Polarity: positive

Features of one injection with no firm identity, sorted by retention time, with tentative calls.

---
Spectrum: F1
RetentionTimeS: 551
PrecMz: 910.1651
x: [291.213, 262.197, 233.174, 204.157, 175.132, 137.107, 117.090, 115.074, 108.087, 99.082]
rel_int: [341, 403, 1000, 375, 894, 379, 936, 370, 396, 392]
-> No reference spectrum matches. No confident formula. By mass alone: 137.107 C8H13N2+.

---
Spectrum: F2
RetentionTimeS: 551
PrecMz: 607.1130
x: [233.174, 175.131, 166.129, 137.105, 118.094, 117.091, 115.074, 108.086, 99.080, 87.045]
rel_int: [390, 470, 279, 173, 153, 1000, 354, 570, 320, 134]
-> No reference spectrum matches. No confident formula. By mass alone: 87.045 C4H7O2+.

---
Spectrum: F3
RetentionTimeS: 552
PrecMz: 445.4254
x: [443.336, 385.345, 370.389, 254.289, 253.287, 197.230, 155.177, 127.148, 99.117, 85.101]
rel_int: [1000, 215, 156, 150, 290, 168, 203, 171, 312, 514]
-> Ion formula probably C27H57O4+. This scan alone may not settle the call. Some main peaks are unassigned, so the spectrum may be mixed.

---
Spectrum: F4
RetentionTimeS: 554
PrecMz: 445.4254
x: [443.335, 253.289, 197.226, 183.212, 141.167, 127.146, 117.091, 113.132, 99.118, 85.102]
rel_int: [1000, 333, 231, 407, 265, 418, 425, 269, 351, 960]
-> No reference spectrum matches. No confident formula. By mass alone: 113.132 C8H17+, 99.118 C7H15+, 85.102 C6H13+.

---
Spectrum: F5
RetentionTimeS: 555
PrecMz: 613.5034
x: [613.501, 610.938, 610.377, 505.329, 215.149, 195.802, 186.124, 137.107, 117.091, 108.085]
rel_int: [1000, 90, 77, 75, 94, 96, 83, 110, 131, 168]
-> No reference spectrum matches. No confident formula. By mass alone: 137.107 C8H13N2+, 117.091 C6H13O2+.

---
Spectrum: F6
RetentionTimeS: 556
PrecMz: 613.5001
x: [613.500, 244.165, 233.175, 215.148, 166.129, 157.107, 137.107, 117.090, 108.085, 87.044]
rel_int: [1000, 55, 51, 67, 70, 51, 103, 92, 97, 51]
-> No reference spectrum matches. No confident formula. By mass alone: 137.107 C8H13N2+, 87.044 C4H7O2+.

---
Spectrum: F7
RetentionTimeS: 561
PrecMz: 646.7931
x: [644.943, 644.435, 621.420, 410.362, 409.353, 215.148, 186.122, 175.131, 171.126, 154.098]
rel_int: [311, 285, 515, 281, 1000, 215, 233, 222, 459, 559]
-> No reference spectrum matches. No confident formula.

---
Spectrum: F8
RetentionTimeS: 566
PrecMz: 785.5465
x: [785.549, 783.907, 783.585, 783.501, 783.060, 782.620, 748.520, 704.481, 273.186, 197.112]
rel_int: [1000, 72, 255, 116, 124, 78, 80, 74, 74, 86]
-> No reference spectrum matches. No confident formula.

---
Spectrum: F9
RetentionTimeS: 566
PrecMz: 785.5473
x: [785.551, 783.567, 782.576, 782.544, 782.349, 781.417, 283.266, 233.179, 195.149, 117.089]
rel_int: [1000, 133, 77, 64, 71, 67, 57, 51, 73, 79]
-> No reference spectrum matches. No confident formula.

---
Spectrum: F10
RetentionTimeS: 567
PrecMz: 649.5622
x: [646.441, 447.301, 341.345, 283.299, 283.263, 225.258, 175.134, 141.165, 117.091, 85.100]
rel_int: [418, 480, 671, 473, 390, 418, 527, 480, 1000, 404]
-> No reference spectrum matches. No confident formula. By mass alone: 141.165 C10H21+, 85.100 C6H13+.

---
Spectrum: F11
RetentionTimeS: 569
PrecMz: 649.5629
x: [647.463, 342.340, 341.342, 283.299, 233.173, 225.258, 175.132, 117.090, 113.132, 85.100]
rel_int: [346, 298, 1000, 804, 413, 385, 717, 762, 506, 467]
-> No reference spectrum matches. No confident formula. By mass alone: 113.132 C8H17+.

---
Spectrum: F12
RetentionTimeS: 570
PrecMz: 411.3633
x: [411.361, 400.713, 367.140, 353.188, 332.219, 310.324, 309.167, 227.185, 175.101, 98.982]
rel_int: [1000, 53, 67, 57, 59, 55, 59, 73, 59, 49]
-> Ion formula probably C29H47O+. This scan alone may not settle the call.

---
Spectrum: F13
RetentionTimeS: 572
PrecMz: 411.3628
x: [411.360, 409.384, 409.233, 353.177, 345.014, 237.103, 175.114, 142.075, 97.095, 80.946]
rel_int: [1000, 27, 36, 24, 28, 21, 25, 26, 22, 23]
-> Ion formula probably C29H47O+. This scan alone may not settle the call.

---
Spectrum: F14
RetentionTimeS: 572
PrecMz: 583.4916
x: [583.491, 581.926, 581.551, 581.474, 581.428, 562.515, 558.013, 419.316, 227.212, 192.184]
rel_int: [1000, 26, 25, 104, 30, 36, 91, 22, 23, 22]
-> The ion is C33H68NaO6+. Another ion of the same compound would help confirm this.

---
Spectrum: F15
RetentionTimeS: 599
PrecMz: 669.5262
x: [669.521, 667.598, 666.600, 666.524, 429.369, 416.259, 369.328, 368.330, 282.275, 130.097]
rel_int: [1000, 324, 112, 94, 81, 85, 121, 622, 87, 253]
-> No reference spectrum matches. No confident formula. By mass alone: 130.097 C5H12N3O+.

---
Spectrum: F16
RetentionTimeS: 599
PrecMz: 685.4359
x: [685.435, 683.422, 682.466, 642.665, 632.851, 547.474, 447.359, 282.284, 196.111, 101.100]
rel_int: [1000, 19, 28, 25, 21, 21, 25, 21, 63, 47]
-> The ion is C42H63NaO4P+. Another ion of the same compound would help confirm this.

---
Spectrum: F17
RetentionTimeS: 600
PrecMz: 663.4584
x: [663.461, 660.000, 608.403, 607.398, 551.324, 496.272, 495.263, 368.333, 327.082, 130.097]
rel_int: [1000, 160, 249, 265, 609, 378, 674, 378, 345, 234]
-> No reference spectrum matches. No confident formula. Losses from the precursor: C4H8 to 607.398.

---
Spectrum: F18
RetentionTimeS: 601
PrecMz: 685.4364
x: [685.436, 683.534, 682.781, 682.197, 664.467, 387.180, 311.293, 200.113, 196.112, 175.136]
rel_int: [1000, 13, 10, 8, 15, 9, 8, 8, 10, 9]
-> The ion is C42H63NaO4P+. Another ion of the same compound would help confirm this.

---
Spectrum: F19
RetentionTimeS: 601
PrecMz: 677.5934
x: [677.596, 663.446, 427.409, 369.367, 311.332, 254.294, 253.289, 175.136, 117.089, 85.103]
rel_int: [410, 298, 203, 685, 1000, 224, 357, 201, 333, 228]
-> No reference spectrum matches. No confident formula.

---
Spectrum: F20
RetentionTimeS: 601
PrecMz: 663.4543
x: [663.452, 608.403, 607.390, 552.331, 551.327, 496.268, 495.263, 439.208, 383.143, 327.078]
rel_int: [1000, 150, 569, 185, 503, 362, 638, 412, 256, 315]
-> Likely Tris(2,4-di-tert-butylphenyl)phosphate, CC(C)(C)c1ccc(OP(=O)(Oc2ccc(C(C)(C)C)cc2C(C)(C)C)Oc2ccc(C(C)(C)C)cc2C(C)(C)C)c(C(C)(C)C)c1 (C42H63O4P, [M+H]+).
Peak assignments: 327.078: C18H16O4P+; 383.143: C22H24O4P+; 495.263: C30H40O4P+; 551.327: C34H48O4P+; 607.390: C38H56O4P+ (loss of C4H8); 663.452: C42H64O4P+ precursor
Candidates for C42H63O4P [M+H]+, with the chance of each: Tris(2,4-di-tert-butylphenyl)phosphate, CC(C)(C)c1ccc(OP(=O)(Oc2ccc(C(C)(C)C)cc2C(C)(C)C)Oc2ccc(C(C)(C)C)cc2C(C)(C)C)c(C(C)(C)C)c1, p=0.78; none of these, p=0.22

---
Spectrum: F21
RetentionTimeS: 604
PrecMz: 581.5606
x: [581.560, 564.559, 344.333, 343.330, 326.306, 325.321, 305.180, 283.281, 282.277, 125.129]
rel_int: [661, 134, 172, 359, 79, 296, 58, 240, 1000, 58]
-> Tentatively CCCCCCCCCCCCCCCC(=O)NCCN(CCO)C(=O)CCCCCCCCCCCCCCC or a related isomer (C36H72N2O3, [M+H]+).
Peak assignments: 282.277: C18H36NO+; 325.321: C20H41N2O+; 326.306: C20H40NO2+; 343.330: C20H43N2O2+; 581.560: C36H73N2O3+ precursor
Candidates for C36H72N2O3 [M+H]+, with the chance of each: CCCCCCCCCCCCCCCC(=O)NCCN(CCO)C(=O)CCCCCCCCCCCCCCC, p=0.52; none of these, p=0.48

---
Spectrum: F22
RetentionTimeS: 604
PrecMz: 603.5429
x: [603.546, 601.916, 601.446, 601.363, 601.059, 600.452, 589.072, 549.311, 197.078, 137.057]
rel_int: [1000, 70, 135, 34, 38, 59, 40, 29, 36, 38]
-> The ion is C36H72N2NaO3+. Another ion of the same compound would help confirm this.

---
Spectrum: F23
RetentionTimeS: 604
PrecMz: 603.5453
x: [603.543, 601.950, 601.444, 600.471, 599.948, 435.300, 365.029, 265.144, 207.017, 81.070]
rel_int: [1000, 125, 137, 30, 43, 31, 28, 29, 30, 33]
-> Ion formula probably C36H72N2NaO3+. Another ion of the same compound would help confirm this.

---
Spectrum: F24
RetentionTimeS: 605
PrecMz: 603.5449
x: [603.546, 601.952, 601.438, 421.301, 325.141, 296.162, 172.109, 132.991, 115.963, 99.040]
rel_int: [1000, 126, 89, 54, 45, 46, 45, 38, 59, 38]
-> Ion formula probably C36H72N2NaO3+. Another ion of the same compound would help confirm this.

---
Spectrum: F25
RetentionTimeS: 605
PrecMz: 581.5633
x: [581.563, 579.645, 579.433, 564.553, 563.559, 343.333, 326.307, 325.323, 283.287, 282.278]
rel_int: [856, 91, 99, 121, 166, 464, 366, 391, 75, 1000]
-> Ion formula probably C36H73N2O3+. This scan alone may not settle the call.
Peak assignments: 282.278: C18H36NO+; 325.323: C20H41N2O+; 343.333: C20H43N2O2+; 581.563: C36H73N2O3+ precursor

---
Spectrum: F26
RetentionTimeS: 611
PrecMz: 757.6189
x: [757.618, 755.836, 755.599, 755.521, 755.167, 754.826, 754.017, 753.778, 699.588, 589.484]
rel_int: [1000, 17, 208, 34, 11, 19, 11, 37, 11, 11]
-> Ion formula probably C43H86N2O6P+. This scan alone may not settle the call.

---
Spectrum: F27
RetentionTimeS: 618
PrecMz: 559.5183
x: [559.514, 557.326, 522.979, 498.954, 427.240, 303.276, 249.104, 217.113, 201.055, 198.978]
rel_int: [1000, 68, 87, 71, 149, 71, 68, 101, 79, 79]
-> Ion formula probably C34H68N2NaO2+. Another ion of the same compound would help confirm this.

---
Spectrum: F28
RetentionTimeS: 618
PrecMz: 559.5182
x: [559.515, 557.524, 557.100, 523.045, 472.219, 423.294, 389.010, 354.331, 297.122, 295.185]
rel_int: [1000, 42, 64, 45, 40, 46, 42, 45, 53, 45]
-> Ion formula probably C34H68N2NaO2+. Another ion of the same compound would help confirm this.

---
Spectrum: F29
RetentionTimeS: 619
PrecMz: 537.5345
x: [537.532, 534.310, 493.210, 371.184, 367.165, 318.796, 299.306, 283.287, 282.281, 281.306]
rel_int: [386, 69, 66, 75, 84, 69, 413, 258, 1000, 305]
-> Ion formula probably C34H69N2O2+.
Peak assignments: 282.281: C18H36NO+; 299.306: C18H39N2O+; 537.532: C34H69N2O2+ precursor
Candidates for C34H68N2O2 [M+H]+, with the chance of each: N-[2-(hexadecanoylamino)ethyl]hexadecanamide, CCCCCCCCCCCCCCCC(=O)NCCNC(=O)CCCCCCCCCCCCCCC, p=0.39; 2-hexyl-N-[2-(2-hexyldecanoylamino)ethyl]decanamide, CCCCCCCCC(CCCCCC)C(=O)NCCNC(=O)C(CCCCCC)CCCCCCCC, p=0.10; none of these, p=0.51

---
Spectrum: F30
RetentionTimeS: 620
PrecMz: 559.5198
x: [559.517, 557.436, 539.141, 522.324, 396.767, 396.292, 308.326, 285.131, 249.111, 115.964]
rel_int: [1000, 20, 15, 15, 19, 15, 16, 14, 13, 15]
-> Ion formula probably C34H68N2NaO2+. Another ion of the same compound would help confirm this.

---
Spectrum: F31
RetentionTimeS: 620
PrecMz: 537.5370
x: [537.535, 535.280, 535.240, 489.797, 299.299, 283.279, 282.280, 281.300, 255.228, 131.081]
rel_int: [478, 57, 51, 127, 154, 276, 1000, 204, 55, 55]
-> Ion formula probably C34H69N2O2+. This scan alone may not settle the call.
Peak assignments: 131.081: C5H11N2O2+; 282.280: C18H36NO+; 537.535: C34H69N2O2+ precursor
Candidates for C34H68N2O2 [M+H]+, with the chance of each: N-[2-(hexadecanoylamino)ethyl]hexadecanamide, CCCCCCCCCCCCCCCC(=O)NCCNC(=O)CCCCCCCCCCCCCCC, p=0.22; 2-hexyl-N-[2-(2-hexyldecanoylamino)ethyl]decanamide, CCCCCCCCC(CCCCCC)C(=O)NCCNC(=O)C(CCCCCC)CCCCCCCC, p=0.05; none of these, p=0.73

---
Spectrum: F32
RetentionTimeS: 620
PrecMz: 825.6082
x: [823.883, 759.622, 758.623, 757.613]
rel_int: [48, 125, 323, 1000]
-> Ion formula probably C44H87N2NaO8P+. Another ion of the same compound would help confirm this.

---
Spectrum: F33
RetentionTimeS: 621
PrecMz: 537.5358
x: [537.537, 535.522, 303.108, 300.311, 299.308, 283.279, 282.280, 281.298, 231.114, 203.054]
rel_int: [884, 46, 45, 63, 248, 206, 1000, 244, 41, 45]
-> Ion formula probably C34H69N2O2+. This scan alone may not settle the call.
Peak assignments: 282.280: C18H36NO+; 537.537: C34H69N2O2+ precursor
Candidates for C34H68N2O2 [M+H]+, with the chance of each: N-[2-(hexadecanoylamino)ethyl]hexadecanamide, CCCCCCCCCCCCCCCC(=O)NCCNC(=O)CCCCCCCCCCCCCCC, p=0.33; 2-hexyl-N-[2-(2-hexyldecanoylamino)ethyl]decanamide, CCCCCCCCC(CCCCCC)C(=O)NCCNC(=O)C(CCCCCC)CCCCCCCC, p=0.05; none of these, p=0.62
